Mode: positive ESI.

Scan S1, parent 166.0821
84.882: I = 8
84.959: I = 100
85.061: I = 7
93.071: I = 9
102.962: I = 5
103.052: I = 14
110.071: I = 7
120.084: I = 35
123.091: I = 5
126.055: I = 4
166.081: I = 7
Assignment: Small ions: 93.071 C7H9+. Elutes at 335 s.

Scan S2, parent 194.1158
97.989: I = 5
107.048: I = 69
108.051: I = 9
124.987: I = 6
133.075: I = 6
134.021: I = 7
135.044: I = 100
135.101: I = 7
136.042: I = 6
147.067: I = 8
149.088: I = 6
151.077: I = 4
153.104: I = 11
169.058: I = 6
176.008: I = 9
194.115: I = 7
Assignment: Small ions: 135.101 C6H15O3+, 133.075 C8H9N2+. Elutes at 351 s.

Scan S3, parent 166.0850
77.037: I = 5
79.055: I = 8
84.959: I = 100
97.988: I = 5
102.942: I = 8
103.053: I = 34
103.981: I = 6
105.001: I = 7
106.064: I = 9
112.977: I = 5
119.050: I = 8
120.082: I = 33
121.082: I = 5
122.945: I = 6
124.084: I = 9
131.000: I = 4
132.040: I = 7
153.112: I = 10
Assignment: The ion is C9H12NO2+. Much of the strong signal is not assigned to this ion. Elutes at 355 s.

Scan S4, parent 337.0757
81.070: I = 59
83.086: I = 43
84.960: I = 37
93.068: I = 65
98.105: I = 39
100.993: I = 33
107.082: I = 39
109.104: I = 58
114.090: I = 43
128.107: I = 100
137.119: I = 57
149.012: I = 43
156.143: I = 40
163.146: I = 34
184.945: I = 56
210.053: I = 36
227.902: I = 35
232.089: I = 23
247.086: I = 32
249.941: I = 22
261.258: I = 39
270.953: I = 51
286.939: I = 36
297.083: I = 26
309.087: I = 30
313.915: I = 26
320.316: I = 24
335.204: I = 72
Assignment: Small ions: 128.107 C7H14NO+, 83.086 C6H11+, 81.070 C6H9+. Elutes at 356 s.

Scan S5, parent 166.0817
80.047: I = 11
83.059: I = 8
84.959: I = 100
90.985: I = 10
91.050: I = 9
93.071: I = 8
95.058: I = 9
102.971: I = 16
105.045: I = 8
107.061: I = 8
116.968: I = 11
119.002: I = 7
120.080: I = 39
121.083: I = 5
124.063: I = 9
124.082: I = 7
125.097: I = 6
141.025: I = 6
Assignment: Small ions: 93.071 C7H9+. Elutes at 358 s.

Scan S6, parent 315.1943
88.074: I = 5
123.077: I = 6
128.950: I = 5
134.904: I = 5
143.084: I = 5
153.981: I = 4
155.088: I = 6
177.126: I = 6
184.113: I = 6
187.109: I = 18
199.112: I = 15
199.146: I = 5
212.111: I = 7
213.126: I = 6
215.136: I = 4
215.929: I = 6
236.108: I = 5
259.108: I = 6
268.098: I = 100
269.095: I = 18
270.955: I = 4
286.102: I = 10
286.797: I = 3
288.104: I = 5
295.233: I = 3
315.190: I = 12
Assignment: The ion is C20H27O3+. This scan alone may not settle the call. Much of the strong signal is not assigned to this ion. Elutes at 369 s.

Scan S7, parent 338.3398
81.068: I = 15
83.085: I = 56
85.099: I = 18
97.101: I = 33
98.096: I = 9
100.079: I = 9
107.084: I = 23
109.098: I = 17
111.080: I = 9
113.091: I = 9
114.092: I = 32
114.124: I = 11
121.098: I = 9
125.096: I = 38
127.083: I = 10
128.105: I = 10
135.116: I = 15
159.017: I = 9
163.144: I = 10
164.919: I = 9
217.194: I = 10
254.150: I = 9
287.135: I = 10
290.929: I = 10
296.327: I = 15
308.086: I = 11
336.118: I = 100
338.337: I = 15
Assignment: The ion is C22H44NO+. This scan alone may not settle the call. Elutes at 370 s.

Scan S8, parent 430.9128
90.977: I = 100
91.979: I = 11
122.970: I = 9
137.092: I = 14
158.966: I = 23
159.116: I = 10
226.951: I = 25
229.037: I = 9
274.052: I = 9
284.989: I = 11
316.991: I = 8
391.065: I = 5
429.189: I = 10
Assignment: Reads as salt cluster ion (C6H6O12Na7+). Confidence 0.84. Elutes at 375 s.

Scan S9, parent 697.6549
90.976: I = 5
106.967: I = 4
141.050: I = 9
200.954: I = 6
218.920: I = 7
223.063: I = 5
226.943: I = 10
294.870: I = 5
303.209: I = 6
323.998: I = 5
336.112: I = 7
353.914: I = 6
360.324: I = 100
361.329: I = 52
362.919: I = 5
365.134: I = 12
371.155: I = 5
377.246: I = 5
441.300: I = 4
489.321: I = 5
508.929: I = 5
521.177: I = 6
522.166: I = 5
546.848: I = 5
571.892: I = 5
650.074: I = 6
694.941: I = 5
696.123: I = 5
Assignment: The ion is C44H86N2NaO2+. This scan alone may not settle the call. Confidence 0.90. Elutes at 388 s.
Peak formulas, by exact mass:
- m/z 360.324 C22H43NNaO+

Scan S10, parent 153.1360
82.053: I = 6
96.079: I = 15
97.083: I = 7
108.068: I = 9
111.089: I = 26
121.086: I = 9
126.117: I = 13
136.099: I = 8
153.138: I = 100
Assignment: Losses from the precursor: C3H6 to 111.089. Elutes at 389 s.

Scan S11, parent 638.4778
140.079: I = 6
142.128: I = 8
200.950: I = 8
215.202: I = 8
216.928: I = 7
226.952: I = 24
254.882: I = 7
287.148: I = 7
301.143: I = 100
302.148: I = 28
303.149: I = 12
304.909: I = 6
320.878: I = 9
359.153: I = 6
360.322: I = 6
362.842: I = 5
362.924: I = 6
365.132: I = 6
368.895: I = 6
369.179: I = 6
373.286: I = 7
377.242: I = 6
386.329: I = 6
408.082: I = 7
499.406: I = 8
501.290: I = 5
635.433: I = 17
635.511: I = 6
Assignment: Best ion formula, uncertain: C33H69NO8P+. This scan alone may not settle the call. Elutes at 393 s.

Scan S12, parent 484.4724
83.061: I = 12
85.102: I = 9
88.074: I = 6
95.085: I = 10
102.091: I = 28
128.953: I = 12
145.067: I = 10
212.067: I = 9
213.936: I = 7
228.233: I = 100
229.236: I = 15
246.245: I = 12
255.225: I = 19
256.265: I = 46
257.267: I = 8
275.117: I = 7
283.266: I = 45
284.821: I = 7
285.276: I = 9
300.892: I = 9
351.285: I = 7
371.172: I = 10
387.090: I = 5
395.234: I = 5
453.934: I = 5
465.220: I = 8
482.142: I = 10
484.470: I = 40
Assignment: Best ion formula, uncertain: C30H62NO3+. This scan alone may not settle the call. Confidence 0.89. Elutes at 399 s.
Peak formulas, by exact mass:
- m/z 484.470 C30H62NO3+ (precursor)
- m/z 256.265 C16H34NO+
- m/z 228.233 C14H30NO+
- m/z 102.091 C5H12NO+
- m/z 95.085 C7H11+

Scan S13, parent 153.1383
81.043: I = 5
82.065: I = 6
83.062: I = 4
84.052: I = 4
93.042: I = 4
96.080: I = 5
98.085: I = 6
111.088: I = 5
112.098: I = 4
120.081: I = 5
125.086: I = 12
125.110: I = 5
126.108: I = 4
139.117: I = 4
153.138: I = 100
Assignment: The ion is C9H17N2+. Elutes at 399 s.

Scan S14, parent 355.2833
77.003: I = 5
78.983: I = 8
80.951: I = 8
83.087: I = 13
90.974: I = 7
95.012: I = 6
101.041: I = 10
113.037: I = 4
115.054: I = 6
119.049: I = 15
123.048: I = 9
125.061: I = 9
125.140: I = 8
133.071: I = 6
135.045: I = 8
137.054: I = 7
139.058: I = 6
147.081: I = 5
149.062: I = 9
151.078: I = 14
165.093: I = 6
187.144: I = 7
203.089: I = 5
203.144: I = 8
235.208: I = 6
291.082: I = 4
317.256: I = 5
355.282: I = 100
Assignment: Small ions: 115.054 C9H7+, 95.012 C5H3O2+. Elutes at 400 s.

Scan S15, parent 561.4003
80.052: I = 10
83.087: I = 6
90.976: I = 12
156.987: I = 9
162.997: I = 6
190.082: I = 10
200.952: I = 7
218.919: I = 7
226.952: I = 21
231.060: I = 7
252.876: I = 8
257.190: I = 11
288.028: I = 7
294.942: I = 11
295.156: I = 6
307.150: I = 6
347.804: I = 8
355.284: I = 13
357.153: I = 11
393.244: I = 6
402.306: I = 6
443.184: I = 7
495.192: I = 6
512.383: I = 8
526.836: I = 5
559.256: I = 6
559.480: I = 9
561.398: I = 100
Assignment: Best ion formula, uncertain: C28H58NaO9+. This scan alone may not settle the call. Elutes at 403 s.

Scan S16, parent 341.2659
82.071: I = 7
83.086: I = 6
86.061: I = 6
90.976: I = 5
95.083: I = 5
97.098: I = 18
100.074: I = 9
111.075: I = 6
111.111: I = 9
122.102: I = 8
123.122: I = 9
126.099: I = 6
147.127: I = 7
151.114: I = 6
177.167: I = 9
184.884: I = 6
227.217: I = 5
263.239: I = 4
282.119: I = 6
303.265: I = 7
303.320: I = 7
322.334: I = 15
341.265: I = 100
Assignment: Small ions: 86.061 C4H8NO+, 83.086 C6H11+. Elutes at 404 s.

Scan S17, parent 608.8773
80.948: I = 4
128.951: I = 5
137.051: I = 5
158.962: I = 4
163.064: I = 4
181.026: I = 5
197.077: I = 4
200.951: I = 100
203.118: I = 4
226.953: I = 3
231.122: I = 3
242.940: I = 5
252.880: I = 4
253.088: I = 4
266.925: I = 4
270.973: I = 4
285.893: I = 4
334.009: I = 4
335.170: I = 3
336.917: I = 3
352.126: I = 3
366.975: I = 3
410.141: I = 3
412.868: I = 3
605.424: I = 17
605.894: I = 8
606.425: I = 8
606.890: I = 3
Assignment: Reads as inorganic or metal-containing ion. This scan alone may not settle the call. Confidence 0.78. Elutes at 405 s.

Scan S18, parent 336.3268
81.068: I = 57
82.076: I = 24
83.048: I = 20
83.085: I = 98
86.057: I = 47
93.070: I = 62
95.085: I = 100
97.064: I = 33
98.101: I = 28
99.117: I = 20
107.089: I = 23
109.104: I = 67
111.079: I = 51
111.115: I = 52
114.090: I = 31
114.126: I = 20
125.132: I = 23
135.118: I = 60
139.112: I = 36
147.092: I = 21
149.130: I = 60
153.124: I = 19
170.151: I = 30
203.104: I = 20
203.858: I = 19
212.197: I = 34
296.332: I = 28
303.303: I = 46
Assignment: Tentatively the lipid FA 22:2 amide (C22H41NO, [M+H]+). Elutes at 405 s.

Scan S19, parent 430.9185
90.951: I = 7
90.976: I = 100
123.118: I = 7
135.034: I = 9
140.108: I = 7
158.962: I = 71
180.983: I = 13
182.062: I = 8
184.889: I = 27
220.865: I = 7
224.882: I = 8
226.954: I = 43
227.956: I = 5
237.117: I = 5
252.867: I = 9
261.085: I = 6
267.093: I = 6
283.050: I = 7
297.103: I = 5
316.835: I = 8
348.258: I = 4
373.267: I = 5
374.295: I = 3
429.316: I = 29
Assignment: Reads as inorganic or metal-containing ion. Confidence 0.80. Elutes at 406 s.

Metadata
Acquired on: maXis
Run type: pooled QC
Method: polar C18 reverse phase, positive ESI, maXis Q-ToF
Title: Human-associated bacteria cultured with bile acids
